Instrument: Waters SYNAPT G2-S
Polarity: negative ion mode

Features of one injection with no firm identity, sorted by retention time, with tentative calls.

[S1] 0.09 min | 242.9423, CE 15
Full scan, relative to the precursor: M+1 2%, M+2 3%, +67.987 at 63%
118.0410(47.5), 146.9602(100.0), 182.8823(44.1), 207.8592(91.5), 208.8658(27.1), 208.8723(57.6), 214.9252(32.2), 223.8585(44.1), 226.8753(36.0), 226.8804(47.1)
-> Likely inorganic or metal-containing ion. A better scan would help confirm this. Confidence 0.78.

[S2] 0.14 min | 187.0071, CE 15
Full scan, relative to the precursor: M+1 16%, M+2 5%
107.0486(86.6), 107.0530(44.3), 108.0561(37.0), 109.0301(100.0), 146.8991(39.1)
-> Likely formula C7H8O4S ([M-H]-, ion C7H7O4S-). Much of the strong signal is not assigned to this ion.

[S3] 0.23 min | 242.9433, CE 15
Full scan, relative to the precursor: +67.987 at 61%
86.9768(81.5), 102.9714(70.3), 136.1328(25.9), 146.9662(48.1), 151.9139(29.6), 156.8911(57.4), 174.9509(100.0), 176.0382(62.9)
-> Likely inorganic or metal-containing ion. A better scan would help confirm this. Confidence 0.78.

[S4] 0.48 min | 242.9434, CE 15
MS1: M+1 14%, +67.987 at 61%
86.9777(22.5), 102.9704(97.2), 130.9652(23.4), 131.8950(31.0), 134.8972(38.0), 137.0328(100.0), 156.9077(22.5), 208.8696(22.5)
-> Likely inorganic or metal-containing ion. A better scan would help confirm this. Confidence 0.78.

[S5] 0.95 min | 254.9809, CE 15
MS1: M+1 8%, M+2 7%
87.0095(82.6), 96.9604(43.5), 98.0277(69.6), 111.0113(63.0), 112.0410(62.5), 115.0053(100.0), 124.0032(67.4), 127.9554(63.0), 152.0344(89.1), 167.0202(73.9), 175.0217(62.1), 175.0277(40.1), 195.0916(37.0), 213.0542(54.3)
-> Ion formula probably C6H7O9S-. A better scan would help confirm this. Much of the strong signal is not assigned to this ion.

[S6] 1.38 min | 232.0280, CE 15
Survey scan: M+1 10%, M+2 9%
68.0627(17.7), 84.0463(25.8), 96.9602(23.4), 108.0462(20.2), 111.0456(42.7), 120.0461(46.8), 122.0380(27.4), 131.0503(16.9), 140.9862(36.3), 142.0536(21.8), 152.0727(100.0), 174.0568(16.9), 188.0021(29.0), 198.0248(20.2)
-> Ion formula C8H10NO5S-; adduct and structure open. Likely class: Organic sulfuric acids and derivatives. A better scan would help confirm this. Confidence 0.97.

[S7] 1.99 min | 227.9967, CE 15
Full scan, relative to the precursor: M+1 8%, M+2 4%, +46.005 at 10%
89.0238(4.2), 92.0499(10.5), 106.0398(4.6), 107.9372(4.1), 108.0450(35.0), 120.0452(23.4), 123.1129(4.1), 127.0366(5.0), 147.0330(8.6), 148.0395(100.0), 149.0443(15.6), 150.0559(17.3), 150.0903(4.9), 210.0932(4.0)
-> Peaks explained: 148.0395 C8H6NO2-, 120.0452 C7H6NO-, 108.0450 C6H6NO-. Likely formula C8H7NO5S ([M-H]-, ion C8H6NO5S-). Confidence 0.83.

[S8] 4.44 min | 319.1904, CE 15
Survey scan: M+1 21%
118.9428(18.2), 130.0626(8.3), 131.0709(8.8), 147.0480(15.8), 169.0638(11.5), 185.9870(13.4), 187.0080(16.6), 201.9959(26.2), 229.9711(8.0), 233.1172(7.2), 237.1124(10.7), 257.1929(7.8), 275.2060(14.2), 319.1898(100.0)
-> Ion formula probably C19H27O4-. A better scan would help confirm this.

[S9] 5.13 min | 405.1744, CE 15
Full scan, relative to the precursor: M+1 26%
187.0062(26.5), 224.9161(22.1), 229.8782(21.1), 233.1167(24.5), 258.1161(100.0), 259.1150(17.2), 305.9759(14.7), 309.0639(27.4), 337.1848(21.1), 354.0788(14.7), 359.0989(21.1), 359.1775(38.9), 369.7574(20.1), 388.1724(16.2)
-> Ion formula probably C18H29O10-. A better scan would help confirm this. Much of the strong signal is not assigned to this ion.

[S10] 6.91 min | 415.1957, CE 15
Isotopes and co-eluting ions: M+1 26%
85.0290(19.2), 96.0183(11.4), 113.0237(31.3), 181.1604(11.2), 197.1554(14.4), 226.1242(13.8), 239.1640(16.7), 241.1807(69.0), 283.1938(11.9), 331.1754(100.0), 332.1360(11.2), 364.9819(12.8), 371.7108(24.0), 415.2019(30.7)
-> Ion formula probably C20H31O9-. A better scan would help confirm this. Confidence 0.79.

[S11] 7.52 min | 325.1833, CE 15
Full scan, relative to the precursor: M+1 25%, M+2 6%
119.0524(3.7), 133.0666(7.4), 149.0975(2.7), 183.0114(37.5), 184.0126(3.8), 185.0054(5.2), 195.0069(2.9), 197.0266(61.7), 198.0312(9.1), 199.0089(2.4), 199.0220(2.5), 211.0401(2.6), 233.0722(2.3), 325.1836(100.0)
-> Likely formula C18H30O3S ([M-H]-, ion C18H29O3S-). Likely class: Benzene and substituted derivatives. A better scan would help confirm this. Confidence 0.93.
Possible structures for C18H30O3S [M-H]- (probability): 4-dodecan-6-ylbenzenesulfonic acid, CCCCCCC(CCCCC)c1ccc(S(=O)(=O)O)cc1 (21%); 4-dodecan-3-ylbenzenesulfonic acid, CCCCCCCCCC(CC)c1ccc(S(=O)(=O)O)cc1 (12%); 4-dodecan-5-ylbenzenesulfonic acid, CCCCCCCC(CCCC)c1ccc(S(=O)(=O)O)cc1 (10%); Dodecylbenzenesulfonic acid, CCCCCCCCCCCCc1ccc(S(=O)(=O)O)cc1 (4%); 4-dodecan-4-ylbenzenesulfonic acid, CCCCCCCCC(CCC)c1ccc(S(=O)(=O)O)cc1 (3%); not listed (50%)

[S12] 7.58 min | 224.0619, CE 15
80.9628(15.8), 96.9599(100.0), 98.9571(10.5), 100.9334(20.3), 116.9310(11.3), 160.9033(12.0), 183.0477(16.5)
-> Likely multiply charged ion. Another ion of the same compound would help confirm this. Confidence 0.90.

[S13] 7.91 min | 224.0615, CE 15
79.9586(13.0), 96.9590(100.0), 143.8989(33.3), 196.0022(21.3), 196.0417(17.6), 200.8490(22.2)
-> Ion formula probably C7H14NO5S-. A better scan would help confirm this. Confidence 0.69.

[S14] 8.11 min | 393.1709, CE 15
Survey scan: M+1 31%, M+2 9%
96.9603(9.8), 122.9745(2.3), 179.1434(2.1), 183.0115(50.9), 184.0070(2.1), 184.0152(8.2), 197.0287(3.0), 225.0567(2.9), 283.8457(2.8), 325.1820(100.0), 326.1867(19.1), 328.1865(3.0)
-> [M-H+HCOONa]- of C18H30O3S; a weak lead is 4-dodecan-6-ylbenzenesulfonic acid, CCCCCCC(CCCCC)c1ccc(S(=O)(=O)O)cc1 or something close to it. Likely class: Benzene and substituted derivatives. Another ion of the same compound would help confirm this. Confidence 0.51.

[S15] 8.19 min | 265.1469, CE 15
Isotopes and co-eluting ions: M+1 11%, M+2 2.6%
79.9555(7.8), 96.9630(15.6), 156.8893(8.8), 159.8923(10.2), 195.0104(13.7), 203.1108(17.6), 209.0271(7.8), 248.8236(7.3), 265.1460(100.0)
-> Ion formula probably C12H25O4S-.

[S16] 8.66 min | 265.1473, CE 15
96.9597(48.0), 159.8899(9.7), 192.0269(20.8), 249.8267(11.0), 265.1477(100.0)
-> Likely formula C12H26O4S ([M-H]-, ion C12H25O4S-). Confidence 0.83.
Possible structures for C12H26O4S [M-H]- (probability): Dodecyl sulfate, CCCCCCCCCCCCOS(=O)(=O)O (37%); not listed (63%)

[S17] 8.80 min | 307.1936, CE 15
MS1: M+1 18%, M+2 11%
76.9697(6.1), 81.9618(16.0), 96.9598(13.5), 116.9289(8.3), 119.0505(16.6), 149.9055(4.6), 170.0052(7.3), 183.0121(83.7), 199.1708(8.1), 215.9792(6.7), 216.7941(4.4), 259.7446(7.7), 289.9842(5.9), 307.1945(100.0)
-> Ion formula probably C18H27O4-. A better scan would help confirm this.

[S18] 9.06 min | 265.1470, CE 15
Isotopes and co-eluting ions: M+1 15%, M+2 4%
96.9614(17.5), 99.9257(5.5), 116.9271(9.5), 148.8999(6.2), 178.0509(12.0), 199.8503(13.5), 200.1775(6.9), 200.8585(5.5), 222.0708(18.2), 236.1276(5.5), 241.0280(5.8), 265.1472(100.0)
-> Ion formula probably C12H25O4S-. A better scan would help confirm this.

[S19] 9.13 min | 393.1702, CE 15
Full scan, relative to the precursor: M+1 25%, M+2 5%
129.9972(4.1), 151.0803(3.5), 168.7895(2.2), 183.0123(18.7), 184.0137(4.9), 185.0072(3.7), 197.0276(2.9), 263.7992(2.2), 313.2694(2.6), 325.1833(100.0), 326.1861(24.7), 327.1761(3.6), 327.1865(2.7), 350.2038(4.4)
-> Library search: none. Tentative formulas, best first: C16H29N2O7S-, score 0.25.

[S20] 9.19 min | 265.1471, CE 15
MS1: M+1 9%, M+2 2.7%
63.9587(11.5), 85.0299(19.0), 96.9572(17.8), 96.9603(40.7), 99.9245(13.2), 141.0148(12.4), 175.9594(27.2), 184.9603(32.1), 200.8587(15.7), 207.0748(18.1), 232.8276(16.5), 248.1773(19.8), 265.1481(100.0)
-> Ion formula probably C12H25O4S-. A better scan would help confirm this. Much of the strong signal is not assigned to this ion.

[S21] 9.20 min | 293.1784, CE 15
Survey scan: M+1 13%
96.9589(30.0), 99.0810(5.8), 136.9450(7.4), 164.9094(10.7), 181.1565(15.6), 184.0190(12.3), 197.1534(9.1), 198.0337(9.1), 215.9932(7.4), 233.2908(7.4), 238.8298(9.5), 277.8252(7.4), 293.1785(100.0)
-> Ion formula probably C14H29O4S-.

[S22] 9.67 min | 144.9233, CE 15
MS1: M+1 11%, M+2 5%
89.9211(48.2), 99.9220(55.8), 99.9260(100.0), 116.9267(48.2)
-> Likely metal adduct ion. A better scan would help confirm this. Confidence 0.76.

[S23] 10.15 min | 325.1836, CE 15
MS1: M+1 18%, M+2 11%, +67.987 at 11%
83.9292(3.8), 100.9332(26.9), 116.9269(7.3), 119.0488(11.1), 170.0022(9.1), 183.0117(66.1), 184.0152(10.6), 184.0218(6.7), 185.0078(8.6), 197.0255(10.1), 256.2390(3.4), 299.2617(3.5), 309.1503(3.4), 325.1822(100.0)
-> Likely formula C18H30O3S ([M-H]-, ion C18H29O3S-).

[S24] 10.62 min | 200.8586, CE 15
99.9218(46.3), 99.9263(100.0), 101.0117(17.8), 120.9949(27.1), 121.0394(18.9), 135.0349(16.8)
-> Likely inorganic or metal-containing ion. A better scan would help confirm this. Confidence 0.78.

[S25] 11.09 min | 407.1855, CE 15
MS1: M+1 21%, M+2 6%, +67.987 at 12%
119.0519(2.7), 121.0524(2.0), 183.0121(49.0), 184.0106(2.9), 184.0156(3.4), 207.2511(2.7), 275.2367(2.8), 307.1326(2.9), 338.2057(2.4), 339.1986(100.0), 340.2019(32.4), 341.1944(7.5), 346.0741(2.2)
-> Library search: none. Tentative formulas, best first: C17H31N2O7S-, score 0.18.

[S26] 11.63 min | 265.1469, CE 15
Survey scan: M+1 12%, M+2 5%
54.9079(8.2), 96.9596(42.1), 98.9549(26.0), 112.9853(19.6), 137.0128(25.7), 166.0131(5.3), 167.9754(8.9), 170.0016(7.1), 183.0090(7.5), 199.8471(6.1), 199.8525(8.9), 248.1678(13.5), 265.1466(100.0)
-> Ion formula probably C12H25O4S-. A better scan would help confirm this.

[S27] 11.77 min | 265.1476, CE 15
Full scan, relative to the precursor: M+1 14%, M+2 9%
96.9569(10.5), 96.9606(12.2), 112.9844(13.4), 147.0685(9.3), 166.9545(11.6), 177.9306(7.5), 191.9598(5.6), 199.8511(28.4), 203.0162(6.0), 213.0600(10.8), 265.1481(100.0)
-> Ion formula probably C12H25O4S-. This spectrum alone may not be enough to confirm it.

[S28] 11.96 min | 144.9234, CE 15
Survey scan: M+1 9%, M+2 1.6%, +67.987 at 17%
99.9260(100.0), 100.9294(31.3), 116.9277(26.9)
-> Likely metal adduct ion. Confidence 0.77.

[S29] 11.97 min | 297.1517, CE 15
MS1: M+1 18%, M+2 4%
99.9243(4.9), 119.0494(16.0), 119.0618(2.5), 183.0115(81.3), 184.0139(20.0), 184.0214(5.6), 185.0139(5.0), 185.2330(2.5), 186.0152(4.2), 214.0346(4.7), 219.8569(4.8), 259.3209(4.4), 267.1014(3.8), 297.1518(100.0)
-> Likely formula C16H26O3S ([M-H]-, ion C16H25O3S-). A better scan would help confirm this. Confidence 0.92.
Possible structures for C16H26O3S [M-H]- (probability): 4-decan-5-ylbenzenesulfonic acid, CCCCCC(CCCC)c1ccc(S(=O)(=O)O)cc1 (12%); 4-decan-3-ylbenzenesulfonic acid, CCCCCCCC(CC)c1ccc(S(=O)(=O)O)cc1 (4%); C10-LAS, CCCCCCC(CCC)c1ccc(S(=O)(=O)O)cc1 (3%); not listed (81%)
